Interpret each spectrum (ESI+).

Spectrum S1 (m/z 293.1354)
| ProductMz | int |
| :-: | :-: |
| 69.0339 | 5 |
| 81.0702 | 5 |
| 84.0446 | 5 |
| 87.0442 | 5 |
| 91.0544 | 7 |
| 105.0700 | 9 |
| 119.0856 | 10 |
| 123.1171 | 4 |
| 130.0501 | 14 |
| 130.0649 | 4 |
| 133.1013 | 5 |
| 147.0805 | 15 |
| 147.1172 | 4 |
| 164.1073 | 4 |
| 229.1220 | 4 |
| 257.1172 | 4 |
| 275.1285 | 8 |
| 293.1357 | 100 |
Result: Low-mass fragments fit 147.1172 C11H15+, 133.1013 C10H13+, 130.0649 C9H8N+, 130.0501 C5H8NO3+, 123.1171 C9H15+, 119.0856 C9H11+, 105.0700 C8H9+, 91.0544 C7H7+, 87.0442 C4H7O2+, 84.0446 C4H6NO+, 81.0702 C6H9+, 69.0339 C4H5O+. Commonly read as 130.0649 (indole methylene), 91.0544 (benzyl or tropylium), 84.0446 (glutamate or glutamine fragment), though other structures fit. Retention time: 156 s.

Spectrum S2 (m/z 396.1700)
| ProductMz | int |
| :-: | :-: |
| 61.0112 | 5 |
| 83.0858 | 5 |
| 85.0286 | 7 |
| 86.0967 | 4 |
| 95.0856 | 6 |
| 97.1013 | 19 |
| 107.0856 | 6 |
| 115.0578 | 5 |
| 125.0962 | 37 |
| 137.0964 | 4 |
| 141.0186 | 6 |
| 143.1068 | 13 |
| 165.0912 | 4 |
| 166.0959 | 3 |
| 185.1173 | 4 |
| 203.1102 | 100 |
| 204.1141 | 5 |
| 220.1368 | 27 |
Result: Best ion formula, uncertain: C16H30NO8S+. Estimated probability 0.78. Retention time: 154 s.
Fragment ions: 61.0112 C2H5S+; 83.0858 C6H11+; 85.0286 C4H5O2+; 95.0856 C7H11+; 97.1013 C7H13+; 107.0856 C8H11+; 115.0578 C6H11S+; 125.0962 C8H13O+; 141.0186 C6H5O4+; 143.1068 C8H15O2+; 203.1102 C10H19O2S+; 220.1368 C10H22NO2S+

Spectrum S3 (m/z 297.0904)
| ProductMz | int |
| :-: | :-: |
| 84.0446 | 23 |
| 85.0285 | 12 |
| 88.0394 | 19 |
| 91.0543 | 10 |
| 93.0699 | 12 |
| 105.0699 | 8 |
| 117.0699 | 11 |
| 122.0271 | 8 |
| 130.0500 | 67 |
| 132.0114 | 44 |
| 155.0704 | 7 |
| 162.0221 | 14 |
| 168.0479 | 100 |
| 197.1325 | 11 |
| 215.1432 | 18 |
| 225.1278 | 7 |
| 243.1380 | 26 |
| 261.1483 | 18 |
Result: Losses from the precursor: C5H7NO3 to 168.0479. Low-mass fragments fit 155.0704 C8H11O3+, 130.0500 C5H8NO3+, 117.0699 C9H9+, 105.0699 C8H9+, 93.0699 C7H9+, 91.0543 C7H7+, 88.0394 C3H6NO2+, 85.0285 C4H5O2+, 84.0446 C4H6NO+. Commonly read as 84.0446 (glutamate or glutamine fragment), though other structures fit. Candidate ion formulas, none certain: C13H17N2O4S+ (score 0.35, explains 74%). Retention time: 154 s.

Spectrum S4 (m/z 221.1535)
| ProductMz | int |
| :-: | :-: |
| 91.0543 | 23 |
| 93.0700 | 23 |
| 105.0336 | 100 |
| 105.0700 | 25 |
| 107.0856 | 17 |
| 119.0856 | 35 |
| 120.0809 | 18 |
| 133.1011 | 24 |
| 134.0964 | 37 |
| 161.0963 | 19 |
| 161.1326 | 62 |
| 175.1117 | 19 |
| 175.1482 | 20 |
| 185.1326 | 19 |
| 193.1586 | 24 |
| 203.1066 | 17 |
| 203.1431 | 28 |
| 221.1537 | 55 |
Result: Losses from the precursor: H2O to 203.1431, CO to 193.1586, CH2O2 to 175.1482, C2H4O2 to 161.1326. Low-mass fragments fit 161.1326 C12H17+, 133.1011 C10H13+, 119.0856 C9H11+, 107.0856 C8H11+, 105.0700 C8H9+, 93.0700 C7H9+, 91.0543 C7H7+. Commonly read as 91.0543 (benzyl or tropylium), though other structures fit. Retention time: 161 s.

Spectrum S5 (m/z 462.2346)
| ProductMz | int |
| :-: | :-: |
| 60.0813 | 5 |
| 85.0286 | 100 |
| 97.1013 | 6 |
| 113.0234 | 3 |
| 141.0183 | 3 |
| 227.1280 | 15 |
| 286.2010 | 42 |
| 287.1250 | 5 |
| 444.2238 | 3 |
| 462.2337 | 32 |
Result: Likely formula C21H35NO10 ([M+H]+, ion C21H36NO10+). Class: Fatty Acyls. Estimated probability 0.86. Retention time: 153 s.
Fragment ions: 60.0813 C3H10N+; 85.0286 C4H5O2+; 97.1013 C7H13+; 227.1280 C12H19O4+; 286.2010 C15H28NO4+; 462.2337 precursor

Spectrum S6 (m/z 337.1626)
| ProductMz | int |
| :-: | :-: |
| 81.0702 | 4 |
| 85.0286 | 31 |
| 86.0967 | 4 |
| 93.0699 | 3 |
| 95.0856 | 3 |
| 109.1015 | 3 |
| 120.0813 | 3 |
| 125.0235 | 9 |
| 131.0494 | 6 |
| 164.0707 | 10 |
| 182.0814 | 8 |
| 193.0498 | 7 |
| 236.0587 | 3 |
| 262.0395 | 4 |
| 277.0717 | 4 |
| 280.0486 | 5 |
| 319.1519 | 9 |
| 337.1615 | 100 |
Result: Losses from the precursor: H2O to 319.1519. Low-mass fragments fit 125.0235 C6H5O3+, 120.0813 C8H10N+, 109.1015 C8H13+, 95.0856 C7H11+, 93.0699 C7H9+, 86.0967 C5H12N+, 85.0286 C4H5O2+, 81.0702 C6H9+. Retention time: 159 s.

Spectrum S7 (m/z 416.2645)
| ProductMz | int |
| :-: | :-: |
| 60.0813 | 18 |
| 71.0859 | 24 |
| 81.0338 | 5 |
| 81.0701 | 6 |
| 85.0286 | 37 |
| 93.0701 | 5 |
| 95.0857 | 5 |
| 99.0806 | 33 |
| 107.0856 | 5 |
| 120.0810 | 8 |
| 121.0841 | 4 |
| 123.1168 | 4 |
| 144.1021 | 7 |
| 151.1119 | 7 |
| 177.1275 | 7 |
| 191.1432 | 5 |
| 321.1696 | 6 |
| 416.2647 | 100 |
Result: A weak lead: CAR 14:2;O3, C21H37NO7, [M+H]+. Estimated probability 0.55. Retention time: 158 s.
Fragment ions: 60.0813 C3H10N+; 71.0859 C5H11+; 81.0338 C5H5O+; 81.0701 C6H9+; 85.0286 C4H5O2+; 93.0701 C7H9+; 95.0857 C7H11+; 99.0806 C6H11O+; 107.0856 C8H11+; 120.0810 C8H10N+; 123.1168 C9H15+; 144.1021 C7H14NO2+; 151.1119 C10H15O+; 177.1275 C12H17O+; 191.1432 C13H19O+; 321.1696 C18H25O5+; 416.2647 precursor

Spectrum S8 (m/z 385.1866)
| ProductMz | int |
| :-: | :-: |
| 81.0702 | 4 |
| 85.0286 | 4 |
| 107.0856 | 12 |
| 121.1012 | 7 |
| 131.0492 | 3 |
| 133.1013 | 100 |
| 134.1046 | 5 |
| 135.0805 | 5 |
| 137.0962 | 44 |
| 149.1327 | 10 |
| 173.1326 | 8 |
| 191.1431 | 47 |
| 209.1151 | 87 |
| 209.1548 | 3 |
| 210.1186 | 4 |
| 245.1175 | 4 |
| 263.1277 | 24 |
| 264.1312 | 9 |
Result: Likely formula C19H28O8 ([M+H]+, ion C19H29O8+). Class: Fatty Acyls. Estimated probability 0.90. Retention time: 157 s.
Fragment ions: 85.0286 C4H5O2+; 107.0856 C8H11+; 121.1012 C9H13+; 133.1013 C10H13+; 135.0805 C9H11O+; 137.0962 C9H13O+; 149.1327 C11H17+; 173.1326 C13H17+; 191.1431 C13H19O+; 263.1277 C15H19O4+
Structure candidates for C19H28O8 [M+H]+, most likely first: CC1=CC(=O)CC(C)(C)C1C=CC(C)OC1OC(C(=O)O)C(O)C(O)C1O (in silico) (13%); something else (87%)

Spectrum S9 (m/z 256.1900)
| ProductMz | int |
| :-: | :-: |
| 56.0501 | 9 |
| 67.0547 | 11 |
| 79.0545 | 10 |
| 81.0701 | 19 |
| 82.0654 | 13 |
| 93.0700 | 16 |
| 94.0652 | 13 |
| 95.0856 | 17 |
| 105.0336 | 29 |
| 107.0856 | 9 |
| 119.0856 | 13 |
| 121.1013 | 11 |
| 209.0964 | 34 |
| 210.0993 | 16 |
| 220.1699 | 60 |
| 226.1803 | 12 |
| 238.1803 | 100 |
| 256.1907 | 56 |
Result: Best ion formula, uncertain: C14H26NO3+. Estimated probability 0.78. Retention time: 161 s.
Fragment ions: 56.0501 C3H6N+; 67.0547 C5H7+; 79.0545 C6H7+; 81.0701 C6H9+; 82.0654 C5H8N+; 93.0700 C7H9+; 94.0652 C6H8N+; 95.0856 C7H11+; 105.0336 C7H5O+; 107.0856 C8H11+; 119.0856 C9H11+; 121.1013 C9H13+; 220.1699 C14H22NO+; 226.1803 C13H24NO2+; 238.1803 C14H24NO2+; 256.1907 precursor

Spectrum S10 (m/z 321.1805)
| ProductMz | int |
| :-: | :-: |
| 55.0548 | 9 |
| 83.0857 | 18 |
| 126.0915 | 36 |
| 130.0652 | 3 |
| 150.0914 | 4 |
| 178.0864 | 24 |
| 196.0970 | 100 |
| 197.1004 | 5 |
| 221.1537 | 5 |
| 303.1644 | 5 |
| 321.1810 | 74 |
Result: Best ion formula, uncertain: C17H25N2O4+. Estimated probability 0.81. Retention time: 158 s.
Fragment ions: 55.0548 C4H7+; 83.0857 C6H11+; 126.0915 C7H12NO+; 178.0864 C10H12NO2+; 196.0970 C10H14NO3+; 221.1537 C14H21O2+; 321.1810 precursor

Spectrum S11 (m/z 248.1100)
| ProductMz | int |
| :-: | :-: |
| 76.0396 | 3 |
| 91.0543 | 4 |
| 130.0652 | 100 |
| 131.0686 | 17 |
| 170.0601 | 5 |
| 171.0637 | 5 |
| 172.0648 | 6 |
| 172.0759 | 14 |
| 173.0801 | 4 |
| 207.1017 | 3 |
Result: Candidate ion formulas, none certain: C14H18NOS+ (score 0.59, explains 53%). Top candidate: [M+H]+ of C14H17NOS. If C14H18NOS+: fragment formulas: 172.0759 C11H10NO+, 170.0601 C11H8NO+, 130.0652 C9H8N+. Retention time: 160 s.

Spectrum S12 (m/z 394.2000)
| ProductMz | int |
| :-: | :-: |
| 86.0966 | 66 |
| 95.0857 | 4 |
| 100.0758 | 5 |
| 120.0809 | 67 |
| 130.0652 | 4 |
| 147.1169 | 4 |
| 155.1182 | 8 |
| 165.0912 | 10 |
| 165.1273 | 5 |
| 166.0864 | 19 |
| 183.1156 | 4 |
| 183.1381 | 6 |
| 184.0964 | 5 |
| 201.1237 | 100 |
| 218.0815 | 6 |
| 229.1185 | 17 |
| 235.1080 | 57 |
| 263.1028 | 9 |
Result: [M+H]+ of C19H27N3O6; a weak lead is Leu-Phe-Asp, CC(C)CC(N)C(=O)NC(Cc1ccccc1)C(=O)NC(CC(=O)O)C(=O)O or something close to it. Estimated probability 0.52. Retention time: 158 s.
Fragment ions: 86.0966 C5H12N+; 95.0857 C7H11+; 100.0758 C5H10NO+; 120.0809 C8H10N+; 130.0652 C9H8N+; 147.1169 C11H15+; 155.1182 C8H15N2O+; 165.0912 C10H13O2+; 165.1273 C11H17O+; 166.0864 C9H12NO2+; 183.1381 C11H19O2+; 184.0964 C9H14NO3+; 201.1237 C9H17N2O3+; 218.0815 C12H12NO3+; 229.1185 C10H17N2O4+; 235.1080 C12H15N2O3+; 263.1028 C13H15N2O4+

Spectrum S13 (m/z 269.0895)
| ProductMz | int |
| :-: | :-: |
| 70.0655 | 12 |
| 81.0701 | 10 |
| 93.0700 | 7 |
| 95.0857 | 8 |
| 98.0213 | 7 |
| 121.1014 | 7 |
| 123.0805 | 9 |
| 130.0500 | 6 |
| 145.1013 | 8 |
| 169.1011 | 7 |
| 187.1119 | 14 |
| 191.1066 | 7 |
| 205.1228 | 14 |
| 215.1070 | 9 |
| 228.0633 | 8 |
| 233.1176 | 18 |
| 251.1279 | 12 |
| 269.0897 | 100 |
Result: Likely formula C13H14N2O3 ([M+Na]+, ion C13H14N2NaO3+). This scan alone may not settle the call. Estimated probability 0.78. Retention time: 159 s.
Fragment ions: 70.0655 C4H8N+; 81.0701 C6H9+; 93.0700 C7H9+; 95.0857 C7H11+; 98.0213 C2H5NNaO2+; 121.1014 C9H13+; 123.0805 C8H11O+; 130.0500 C5H8NO3+; 145.1013 C11H13+; 228.0633 C11H11NNaO3+; 269.0897 precursor
Structure candidates for C13H14N2O3 [M+Na]+, most likely first: Antineoplaston A10, O=C1CCC(NC(=O)Cc2ccccc2)C(=O)N1 (19%); something else (81%)

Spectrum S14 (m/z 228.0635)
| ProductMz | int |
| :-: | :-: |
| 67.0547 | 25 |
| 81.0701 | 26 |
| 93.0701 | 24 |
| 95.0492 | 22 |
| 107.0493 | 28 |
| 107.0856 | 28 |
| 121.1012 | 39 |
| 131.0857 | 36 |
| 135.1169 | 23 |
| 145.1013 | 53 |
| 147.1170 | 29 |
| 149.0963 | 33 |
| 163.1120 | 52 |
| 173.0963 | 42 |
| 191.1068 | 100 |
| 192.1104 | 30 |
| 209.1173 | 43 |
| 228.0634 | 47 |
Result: Best ion formula, uncertain: C11H11NNaO3+. This ion alone may not settle the call. Some main peaks are unassigned, so the spectrum may be mixed. Retention time: 159 s.

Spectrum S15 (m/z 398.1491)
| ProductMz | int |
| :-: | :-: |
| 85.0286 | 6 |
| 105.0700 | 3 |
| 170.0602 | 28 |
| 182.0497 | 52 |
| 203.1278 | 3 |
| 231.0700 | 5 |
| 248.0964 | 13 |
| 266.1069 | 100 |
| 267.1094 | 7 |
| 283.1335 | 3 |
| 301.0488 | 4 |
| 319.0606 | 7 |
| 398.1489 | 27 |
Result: Tentatively 2-Methylthioribosyl-trans-zeatin, CSc1nc(NCC=C(C)CO)c2ncn(C3OC(CO)C(O)C3O)c2n1 (C16H23N5O5S, [M+H]+). Estimated probability 0.67. Retention time: 161 s.
Fragment ions: 85.0286 C4H5O2+; 182.0497 C6H8N5S+; 231.0700 C11H11N4S+; 266.1069 C11H16N5OS+; 398.1489 precursor
Structure candidates for C16H23N5O5S [M+H]+, most likely first: 2-Methylthioribosyl-trans-zeatin, CSc1nc(NCC=C(C)CO)c2ncn(C3OC(CO)C(O)C3O)c2n1 (67%); something else (33%)

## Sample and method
Species: Homo sapiens
MS platform: Q Exactive
Study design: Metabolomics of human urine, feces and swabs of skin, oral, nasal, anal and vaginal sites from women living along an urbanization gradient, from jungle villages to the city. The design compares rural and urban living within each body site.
This injection: extract: methanol; clinical group: healthy; method: C18 positive ESI, Q Exactive; material: urine
Study: Amerindians UrbanizationGradient
Accession: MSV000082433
